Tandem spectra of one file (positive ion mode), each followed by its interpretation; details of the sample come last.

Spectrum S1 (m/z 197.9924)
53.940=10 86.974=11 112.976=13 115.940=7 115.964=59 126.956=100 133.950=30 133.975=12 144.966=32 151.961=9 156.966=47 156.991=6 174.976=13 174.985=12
Reads as inorganic or metal-containing ion. It comes off at 542 s.

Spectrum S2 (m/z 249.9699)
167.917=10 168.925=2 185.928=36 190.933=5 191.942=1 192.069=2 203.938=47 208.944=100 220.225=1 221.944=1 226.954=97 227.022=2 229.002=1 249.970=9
Reads as inorganic or metal-containing ion. It comes off at 543 s.

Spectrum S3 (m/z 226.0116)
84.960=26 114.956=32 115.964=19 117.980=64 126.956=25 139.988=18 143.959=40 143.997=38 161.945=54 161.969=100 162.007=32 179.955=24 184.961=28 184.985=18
Reads as inorganic or metal-containing ion. It comes off at 543 s.

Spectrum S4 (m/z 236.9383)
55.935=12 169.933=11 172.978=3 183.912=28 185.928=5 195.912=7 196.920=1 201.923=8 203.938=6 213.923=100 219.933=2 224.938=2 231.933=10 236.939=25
Reads as inorganic or metal-containing ion. It comes off at 543 s.

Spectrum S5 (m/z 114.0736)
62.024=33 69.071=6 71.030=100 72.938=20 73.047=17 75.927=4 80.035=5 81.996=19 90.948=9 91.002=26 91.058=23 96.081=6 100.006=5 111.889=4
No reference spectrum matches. No formula scored well. It comes off at 544 s.

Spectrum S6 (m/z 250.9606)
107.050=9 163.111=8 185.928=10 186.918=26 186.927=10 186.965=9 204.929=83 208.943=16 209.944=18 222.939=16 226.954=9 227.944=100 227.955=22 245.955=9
Reads as inorganic or metal-containing ion. It comes off at 545 s.

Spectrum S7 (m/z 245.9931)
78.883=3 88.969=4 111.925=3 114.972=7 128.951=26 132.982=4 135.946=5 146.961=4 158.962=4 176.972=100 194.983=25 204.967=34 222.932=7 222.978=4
Reads as inorganic or metal-containing ion. It comes off at 545 s.

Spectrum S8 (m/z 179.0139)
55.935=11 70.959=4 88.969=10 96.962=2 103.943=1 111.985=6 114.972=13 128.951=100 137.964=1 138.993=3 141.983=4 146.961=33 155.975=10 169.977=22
Reads as inorganic or metal-containing ion. It comes off at 545 s.

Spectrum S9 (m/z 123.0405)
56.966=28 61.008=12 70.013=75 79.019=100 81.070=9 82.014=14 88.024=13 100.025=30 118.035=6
Reads as magnesium adduct ion (MgC4H7N2O+). It comes off at 545 s.

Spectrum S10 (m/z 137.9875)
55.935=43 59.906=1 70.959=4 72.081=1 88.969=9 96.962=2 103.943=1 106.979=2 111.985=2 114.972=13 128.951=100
Reads as inorganic or metal-containing ion. It comes off at 545 s.

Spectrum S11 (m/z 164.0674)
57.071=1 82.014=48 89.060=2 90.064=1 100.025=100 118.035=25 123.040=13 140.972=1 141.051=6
Reads as magnesium adduct ion (MgC6H10N3O+). It comes off at 545 s.

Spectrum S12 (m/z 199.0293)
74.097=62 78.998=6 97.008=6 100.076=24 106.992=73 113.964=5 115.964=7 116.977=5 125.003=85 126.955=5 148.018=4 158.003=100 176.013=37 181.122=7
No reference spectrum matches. No formula scored well. It comes off at 546 s.

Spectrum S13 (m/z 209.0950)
72.045=39 [C3H6NO+ (loss of C4H11NO2S)] 84.960=31 117.960=9 120.048=19 [C4H10NOS+ (loss of C3H7NO2)] 125.986=10 138.058=17 [C4H12NO2S+ (loss of C3H5NO)] 149.132=7 164.073=8 173.074=47 [C7H13N2OS+ (loss of 2 H2O)] 185.927=9 191.085=26 [C7H15N2O2S+ (loss of H2O)] 192.069=100 [C7H14NO3S+ (loss of NH3)] 203.938=14 209.095=74 [C7H17N2O3S+ precursor]
Best ion formula, uncertain: C7H17N2O3S+. This spectrum alone may not be enough to confirm it. It comes off at 546 s.

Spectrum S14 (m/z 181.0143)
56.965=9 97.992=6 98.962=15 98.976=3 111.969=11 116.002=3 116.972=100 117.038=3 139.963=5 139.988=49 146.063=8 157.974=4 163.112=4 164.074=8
Reads as inorganic or metal-containing ion. It comes off at 546 s.

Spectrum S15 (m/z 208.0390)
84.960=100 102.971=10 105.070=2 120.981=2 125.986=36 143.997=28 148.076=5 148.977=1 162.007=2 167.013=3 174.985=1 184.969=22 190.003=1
Reads as calcium adduct ion (CaC7H10N3O2+). It comes off at 546 s.

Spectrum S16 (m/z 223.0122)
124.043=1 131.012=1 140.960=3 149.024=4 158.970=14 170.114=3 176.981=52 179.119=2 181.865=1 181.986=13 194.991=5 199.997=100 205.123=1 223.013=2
Reads as metal adduct ion. It comes off at 546 s.

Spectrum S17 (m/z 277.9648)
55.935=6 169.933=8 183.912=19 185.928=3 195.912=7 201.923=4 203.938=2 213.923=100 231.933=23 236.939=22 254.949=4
Reads as inorganic or metal-containing ion. It comes off at 547 s.

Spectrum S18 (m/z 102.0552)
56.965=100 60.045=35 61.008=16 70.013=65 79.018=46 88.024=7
Ion C4H8NO2+, likely [M+H]+ of C4H7NO2; structure open. Much of the strong signal is not assigned to this ion. It comes off at 547 s.

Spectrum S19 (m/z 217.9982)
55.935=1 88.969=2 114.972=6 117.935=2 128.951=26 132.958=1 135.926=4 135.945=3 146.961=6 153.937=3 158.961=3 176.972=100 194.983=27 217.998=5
Reads as inorganic or metal-containing ion. It comes off at 548 s.

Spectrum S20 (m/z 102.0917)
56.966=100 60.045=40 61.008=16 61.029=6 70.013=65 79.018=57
Best ion formula, uncertain: C5H12NO+. Another ion of the same compound would help confirm this. Much of the strong signal is not assigned to this ion. It comes off at 548 s.

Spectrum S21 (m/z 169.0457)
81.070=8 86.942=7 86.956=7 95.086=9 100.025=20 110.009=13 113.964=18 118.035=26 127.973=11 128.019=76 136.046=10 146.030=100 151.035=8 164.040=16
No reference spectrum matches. No formula scored well. It comes off at 549 s.

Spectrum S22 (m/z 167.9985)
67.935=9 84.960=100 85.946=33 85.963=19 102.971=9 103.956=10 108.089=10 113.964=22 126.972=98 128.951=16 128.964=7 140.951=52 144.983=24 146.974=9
Reads as inorganic or metal-containing ion. It comes off at 549 s.

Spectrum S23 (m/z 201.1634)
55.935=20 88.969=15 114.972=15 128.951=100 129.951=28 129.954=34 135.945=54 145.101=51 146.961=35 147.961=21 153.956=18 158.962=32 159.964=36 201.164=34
Reads as inorganic or metal-containing ion. It comes off at 551 s.

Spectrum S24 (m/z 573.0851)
105.960=5 127.000=8 [C3H4NaO4+] 165.960=7 252.733=7 271.042=31 [C9H12NaO8+] 324.025=12 [C15H9NaO7+•] 325.031=8 332.751=6 504.325=6 573.085=100 [C24H22NaO15+ precursor]
Best ion formula, uncertain: C24H22NaO15+. It comes off at 551 s.
Ranked candidates for C24H22O15 [M+Na]+: Quercetin 3-O-malonylglucoside, O=C(O)CC(=O)OCC1OC(Oc2c(-c3ccc(O)c(O)c3)oc3cc(O)cc(O)c3c2=O)C(O)C(O)C1O, p=0.23; O=C(O)CC(=O)OCC1OC(Oc2cc3c(O)cc(=O)cc-3oc2-c2cc(O)c(O)c(O)c2)C(O)C(O)C1O, p=0.10; COC(=O)C(=O)OCC1OC(Oc2c(-c3ccc(O)c(O)c3)oc3cc(O)cc(O)c3c2=O)C(O)C(O)C1O, p=0.07; O=C(O)CC(=O)OCC1OC(Oc2cc3oc(-c4ccc(O)c(O)c4)cc(=O)c3c(O)c2O)C(O)C(O)C1O, p=0.05; O=C(O)CC(=O)OC1C(Oc2c(-c3ccc(O)c(O)c3)oc3cc(O)cc(O)c3c2=O)OC(CO)C(O)C1O, p=0.05; other, p=0.50

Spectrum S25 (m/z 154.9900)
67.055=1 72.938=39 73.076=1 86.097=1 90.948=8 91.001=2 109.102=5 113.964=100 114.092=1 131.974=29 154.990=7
Reads as inorganic or metal-containing ion. It comes off at 552 s.

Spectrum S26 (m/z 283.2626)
57.071=8 [C4H9+] 67.055=8 [C5H7+] 69.071=16 [C5H9+] 81.071=20 [C6H9+] 83.086=9 [C6H11+] 95.086=21 [C7H11+ (loss of C11H24O2)] 97.102=9 [C7H13+ (loss of C11H22O2)] 109.102=13 [C8H13+ (loss of C10H22O2)] 135.117=8 [C10H15+ (loss of C8H20O2)] 213.889=8 231.900=12 236.879=8 259.894=10 283.263=100 [C18H35O2+ precursor]
Ion C18H35O2+, likely [M+H]+ of C18H34O2; structure open. It comes off at 552 s.

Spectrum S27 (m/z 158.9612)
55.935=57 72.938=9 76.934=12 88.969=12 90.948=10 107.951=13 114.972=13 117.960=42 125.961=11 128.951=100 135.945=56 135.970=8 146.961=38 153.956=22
Reads as inorganic or metal-containing ion. It comes off at 553 s.

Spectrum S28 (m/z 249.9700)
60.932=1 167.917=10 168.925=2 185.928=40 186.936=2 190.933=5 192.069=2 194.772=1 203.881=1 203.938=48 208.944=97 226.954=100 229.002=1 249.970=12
Reads as inorganic or metal-containing ion. It comes off at 553 s.

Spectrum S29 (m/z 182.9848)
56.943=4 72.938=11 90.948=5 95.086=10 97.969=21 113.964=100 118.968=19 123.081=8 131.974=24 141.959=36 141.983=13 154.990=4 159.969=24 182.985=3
Reads as inorganic or metal-containing ion. It comes off at 554 s.

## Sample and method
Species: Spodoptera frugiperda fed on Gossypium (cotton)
Acquired on: Q Exactive
Preparation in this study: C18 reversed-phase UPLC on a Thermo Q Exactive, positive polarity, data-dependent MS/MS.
Material: larval midgut content
Method: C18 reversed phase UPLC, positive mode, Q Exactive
Title: Massive Cotton pos gutcontent faeces
MassIVE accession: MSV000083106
